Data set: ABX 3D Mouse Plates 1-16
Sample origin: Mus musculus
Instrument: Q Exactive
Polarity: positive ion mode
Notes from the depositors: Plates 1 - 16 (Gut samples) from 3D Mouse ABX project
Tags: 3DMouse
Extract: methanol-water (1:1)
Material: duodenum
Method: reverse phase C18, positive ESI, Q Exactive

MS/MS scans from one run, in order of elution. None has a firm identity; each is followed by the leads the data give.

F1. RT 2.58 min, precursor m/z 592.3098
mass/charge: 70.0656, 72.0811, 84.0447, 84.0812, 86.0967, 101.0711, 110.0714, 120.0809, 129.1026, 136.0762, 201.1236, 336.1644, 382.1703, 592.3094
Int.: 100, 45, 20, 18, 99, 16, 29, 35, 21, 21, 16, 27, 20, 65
Fragments with one fitting formula: 136.0762 C8H10NO+, 120.0809 C8H10N+, 110.0714 C5H8N3+, 101.0711 C4H9N2O+, 86.0967 C5H12N+, 84.0812 C5H10N+, 84.0447 C4H6NO+, 72.0811 C4H10N+, 70.0656 C4H8N+. Possible markers: 136.0762 (tyrosine immonium), 120.0809 (phenylalanine immonium), 110.0714 (histidine immonium). No formula scored well. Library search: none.

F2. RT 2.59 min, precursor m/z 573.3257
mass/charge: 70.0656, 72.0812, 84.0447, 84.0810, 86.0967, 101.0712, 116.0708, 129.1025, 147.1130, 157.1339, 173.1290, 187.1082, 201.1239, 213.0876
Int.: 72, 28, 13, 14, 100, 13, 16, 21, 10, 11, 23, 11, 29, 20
Tentative composition C25H45N6O9+. A better scan would help confirm this. Estimated probability 0.60.
Fragment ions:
m/z 70.0656 C4H8N+
m/z 72.0812 C4H10N+
m/z 84.0447 C4H6NO+
m/z 84.0810 C5H10N+
m/z 86.0967 C5H12N+
m/z 101.0712 C4H9N2O+
m/z 116.0708 C5H10NO2+
m/z 147.1130 C6H15N2O2+
m/z 157.1339 C8H17N2O+
m/z 173.1290 C8H17N2O2+
m/z 187.1082 C8H15N2O3+
m/z 201.1239 C9H17N2O3+
m/z 213.0876 C9H13N2O4+

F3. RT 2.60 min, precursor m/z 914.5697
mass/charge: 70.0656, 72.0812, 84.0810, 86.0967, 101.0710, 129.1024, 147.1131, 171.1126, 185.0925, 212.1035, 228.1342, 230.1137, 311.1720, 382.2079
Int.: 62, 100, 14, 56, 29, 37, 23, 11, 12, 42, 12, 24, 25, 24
Tentative composition C41H76N11O12+. Estimated probability 0.69.
Fragment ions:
m/z 70.0656 C4H8N+
m/z 72.0812 C4H10N+
m/z 84.0810 C5H10N+
m/z 86.0967 C5H12N+
m/z 101.0710 C4H9N2O+
m/z 147.1131 C6H15N2O2+
m/z 171.1126 C8H15N2O2+
m/z 185.0925 C8H13N2O3+
m/z 212.1035 C9H14N3O3+
m/z 228.1342 C10H18N3O3+
m/z 230.1137 C9H16N3O4+

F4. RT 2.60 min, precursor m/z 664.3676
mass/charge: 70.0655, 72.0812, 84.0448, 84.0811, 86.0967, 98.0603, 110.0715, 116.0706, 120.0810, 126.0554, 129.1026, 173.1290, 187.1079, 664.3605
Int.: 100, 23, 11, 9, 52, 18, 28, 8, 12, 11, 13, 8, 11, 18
Tentative composition C31H50N7O9+. A better scan would help confirm this. Estimated probability 0.74.
Fragment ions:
m/z 70.0655 C4H8N+
m/z 72.0812 C4H10N+
m/z 84.0448 C4H6NO+
m/z 84.0811 C5H10N+
m/z 86.0967 C5H12N+
m/z 98.0603 C5H8NO+
m/z 110.0715 C5H8N3+
m/z 116.0706 C5H10NO2+
m/z 120.0810 C8H10N+
m/z 126.0554 C6H8NO2+
m/z 173.1290 C8H17N2O2+
m/z 187.1079 C8H15N2O3+
m/z 664.3605 C31H50N7O9+ (precursor)

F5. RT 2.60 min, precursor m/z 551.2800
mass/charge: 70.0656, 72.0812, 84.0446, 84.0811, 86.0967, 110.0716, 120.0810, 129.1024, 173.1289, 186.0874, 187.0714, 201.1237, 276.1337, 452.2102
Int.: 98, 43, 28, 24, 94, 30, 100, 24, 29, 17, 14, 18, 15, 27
Fragments with one fitting formula: 173.1289 C8H17N2O2+, 120.0810 C8H10N+, 110.0716 C5H8N3+, 86.0967 C5H12N+, 84.0811 C5H10N+, 84.0446 C4H6NO+, 72.0812 C4H10N+, 70.0656 C4H8N+. Possible markers: 120.0810 (phenylalanine immonium), 110.0716 (histidine immonium), 86.0967 (leucine or isoleucine immonium). No formula scored well. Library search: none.

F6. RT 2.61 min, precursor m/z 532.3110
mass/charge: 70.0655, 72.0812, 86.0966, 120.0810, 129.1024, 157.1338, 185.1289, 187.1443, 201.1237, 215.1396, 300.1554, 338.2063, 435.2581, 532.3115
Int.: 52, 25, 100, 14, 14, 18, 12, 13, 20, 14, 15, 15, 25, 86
Likely formula C25H43N5O6 ([M+Na]+, ion C25H43N5NaO6+). Estimated probability 0.74.
Fragment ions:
m/z 70.0655 C4H8N+
m/z 72.0812 C4H10N+
m/z 86.0966 C5H12N+
m/z 120.0810 C8H10N+
m/z 157.1338 C8H17N2O+
m/z 185.1289 C9H17N2O2+
m/z 187.1443 C9H19N2O2+
m/z 201.1237 C9H17N2O3+
m/z 215.1396 C10H19N2O3+
m/z 300.1554 C13H22N3O5+
m/z 338.2063 C15H29N3NaO4+ (C10H14N2O2 lost)
m/z 435.2581 C20H36N4NaO5+ (C5H7NO lost)
m/z 532.3115 C25H43N5NaO6+ (precursor)

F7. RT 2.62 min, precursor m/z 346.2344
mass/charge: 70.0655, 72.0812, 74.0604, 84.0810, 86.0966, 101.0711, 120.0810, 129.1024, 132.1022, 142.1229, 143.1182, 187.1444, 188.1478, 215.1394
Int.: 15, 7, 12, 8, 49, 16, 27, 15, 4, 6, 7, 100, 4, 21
[M+H]+ of C16H31N3O5; a weak lead is Thr-Leu-Ile, CCC(C)C(NC(=O)C(CC(C)C)NC(=O)C(N)C(C)O)C(=O)O or something close to it. Class: Polypeptides. Estimated probability 0.52.
Fragment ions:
m/z 70.0655 C4H8N+
m/z 72.0812 C4H10N+
m/z 74.0604 C3H8NO+
m/z 84.0810 C5H10N+
m/z 86.0966 C5H12N+
m/z 101.0711 C4H9N2O+
m/z 120.0810 C8H10N+
m/z 132.1022 C6H14NO2+
m/z 142.1229 C8H16NO+
m/z 143.1182 C7H15N2O+
m/z 187.1444 C9H19N2O2+ (C7H13NO3 lost)
m/z 215.1394 C10H19N2O3+ (C6H13NO2 lost)
Ranked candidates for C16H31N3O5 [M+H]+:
Thr-Ile-Ile, CCC(C)C(NC(=O)C(NC(=O)C(N)C(C)O)C(C)CC)C(=O)O (0.13)
Thr-Ile-Leu, CCC(C)C(NC(=O)C(N)C(C)O)C(=O)NC(CC(C)C)C(=O)O (0.07)
Thr-Leu-Ile, CCC(C)C(NC(=O)C(CC(C)C)NC(=O)C(N)C(C)O)C(=O)O (0.05)
none of these (0.75)

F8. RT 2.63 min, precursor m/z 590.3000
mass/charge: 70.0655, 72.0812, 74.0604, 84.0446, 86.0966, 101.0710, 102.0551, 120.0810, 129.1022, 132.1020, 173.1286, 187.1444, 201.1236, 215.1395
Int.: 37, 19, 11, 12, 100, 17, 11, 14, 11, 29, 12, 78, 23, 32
Tentative composition C29H44N5O6S+. This spectrum alone may not be enough to confirm it. Estimated probability 0.67.
Fragment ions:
m/z 70.0655 C4H8N+
m/z 72.0812 C4H10N+
m/z 74.0604 C3H8NO+
m/z 84.0446 C4H6NO+
m/z 86.0966 C5H12N+
m/z 101.0710 C4H9N2O+
m/z 102.0551 C4H8NO2+
m/z 120.0810 C8H10N+
m/z 132.1020 C6H14NO2+
m/z 173.1286 C8H17N2O2+
m/z 187.1444 C9H19N2O2+
m/z 201.1236 C9H17N2O3+
m/z 215.1395 C10H19N2O3+

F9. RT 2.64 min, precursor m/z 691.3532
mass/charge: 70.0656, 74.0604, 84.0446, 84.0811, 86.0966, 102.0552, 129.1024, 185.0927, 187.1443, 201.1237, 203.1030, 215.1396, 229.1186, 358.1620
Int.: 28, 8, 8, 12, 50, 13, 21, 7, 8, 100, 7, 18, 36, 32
Tentative composition C29H51N6O13+. Estimated probability 0.82.
Fragment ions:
m/z 70.0656 C4H8N+
m/z 74.0604 C3H8NO+
m/z 84.0446 C4H6NO+
m/z 84.0811 C5H10N+
m/z 86.0966 C5H12N+
m/z 102.0552 C4H8NO2+
m/z 185.0927 C8H13N2O3+
m/z 187.1443 C9H19N2O2+
m/z 201.1237 C9H17N2O3+
m/z 203.1030 C8H15N2O4+
m/z 215.1396 C10H19N2O3+
m/z 229.1186 C10H17N2O4+
m/z 358.1620 C15H24N3O7+

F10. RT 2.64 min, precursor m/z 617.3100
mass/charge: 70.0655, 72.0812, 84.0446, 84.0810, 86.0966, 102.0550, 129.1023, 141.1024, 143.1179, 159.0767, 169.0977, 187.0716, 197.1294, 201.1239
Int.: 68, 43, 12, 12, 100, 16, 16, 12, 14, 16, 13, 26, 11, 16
Tentative composition C29H42N7O8+. The selected precursor is its M+1 isotope peak. Estimated probability 0.55.

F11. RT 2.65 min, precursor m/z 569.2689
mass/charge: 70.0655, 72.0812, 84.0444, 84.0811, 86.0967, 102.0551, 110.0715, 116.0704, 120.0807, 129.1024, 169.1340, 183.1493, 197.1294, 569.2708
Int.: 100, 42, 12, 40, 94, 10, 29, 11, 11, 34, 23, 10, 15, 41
Likely formula C26H38N6O7 ([M+Na]+, ion C26H38N6NaO7+). This ion alone may not settle the call. Estimated probability 0.83.
Fragment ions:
m/z 70.0655 C4H8N+
m/z 72.0812 C4H10N+
m/z 84.0444 C4H6NO+
m/z 84.0811 C5H10N+
m/z 86.0967 C5H12N+
m/z 102.0551 C4H8NO2+
m/z 110.0715 C5H8N3+
m/z 116.0704 C5H10NO2+
m/z 120.0807 C8H10N+
m/z 169.1340 C9H17N2O+
m/z 183.1493 C10H19N2O+
m/z 569.2708 C26H38N6NaO7+ (precursor)

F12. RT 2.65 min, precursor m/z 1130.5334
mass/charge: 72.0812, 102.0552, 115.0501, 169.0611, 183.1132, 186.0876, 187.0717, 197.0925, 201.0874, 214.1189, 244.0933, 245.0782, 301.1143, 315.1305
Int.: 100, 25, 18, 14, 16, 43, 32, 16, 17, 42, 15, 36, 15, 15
Fragments with one fitting formula: 169.0611 C7H9N2O3+, 115.0501 C4H7N2O2+, 102.0552 C4H8NO2+, 72.0812 C4H10N+. No formula scored well. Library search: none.

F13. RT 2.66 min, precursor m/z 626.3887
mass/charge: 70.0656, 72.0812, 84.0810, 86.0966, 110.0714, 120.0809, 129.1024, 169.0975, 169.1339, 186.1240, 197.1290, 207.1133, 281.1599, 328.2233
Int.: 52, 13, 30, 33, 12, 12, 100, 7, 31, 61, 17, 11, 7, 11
Tentative composition C29H52N7O8+. Estimated probability 0.75.
Fragment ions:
m/z 70.0656 C4H8N+
m/z 72.0812 C4H10N+
m/z 84.0810 C5H10N+
m/z 86.0966 C5H12N+
m/z 110.0714 C5H8N3+
m/z 120.0809 C8H10N+
m/z 169.0975 C8H13N2O2+
m/z 169.1339 C9H17N2O+
m/z 186.1240 C8H16N3O2+
m/z 197.1290 C10H17N2O2+
m/z 207.1133 C11H15N2O2+
m/z 281.1599 C12H25O7+
m/z 328.2233 C16H30N3O4+

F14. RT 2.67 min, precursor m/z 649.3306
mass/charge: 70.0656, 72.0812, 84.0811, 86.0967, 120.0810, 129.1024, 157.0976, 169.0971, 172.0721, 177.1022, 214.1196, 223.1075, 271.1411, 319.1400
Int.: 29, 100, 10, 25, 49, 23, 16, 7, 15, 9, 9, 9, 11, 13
Likely formula C29H44N8O9 ([M+H]+, ion C29H45N8O9+). Estimated probability 0.84.
Fragment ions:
m/z 70.0656 C4H8N+
m/z 72.0812 C4H10N+
m/z 84.0811 C5H10N+
m/z 86.0967 C5H12N+
m/z 120.0810 C8H10N+
m/z 157.0976 C7H13N2O2+
m/z 169.0971 C8H13N2O2+
m/z 172.0721 C6H10N3O3+
m/z 177.1022 C10H13N2O+
m/z 214.1196 C9H16N3O3+
m/z 223.1075 C11H15N2O3+

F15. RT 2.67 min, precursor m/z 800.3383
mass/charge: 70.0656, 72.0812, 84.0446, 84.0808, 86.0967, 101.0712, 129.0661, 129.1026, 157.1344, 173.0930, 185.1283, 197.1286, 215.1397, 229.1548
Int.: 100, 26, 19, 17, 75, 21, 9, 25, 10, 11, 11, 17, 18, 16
Fragments with one fitting formula: 129.0661 C5H9N2O2+, 101.0712 C4H9N2O+, 86.0967 C5H12N+, 84.0808 C5H10N+, 84.0446 C4H6NO+, 72.0812 C4H10N+, 70.0656 C4H8N+. Possible markers: 86.0967 (leucine or isoleucine immonium), 84.0808 (lysine or pipecolate immonium), 84.0446 (glutamate or glutamine fragment). No formula scored well. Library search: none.
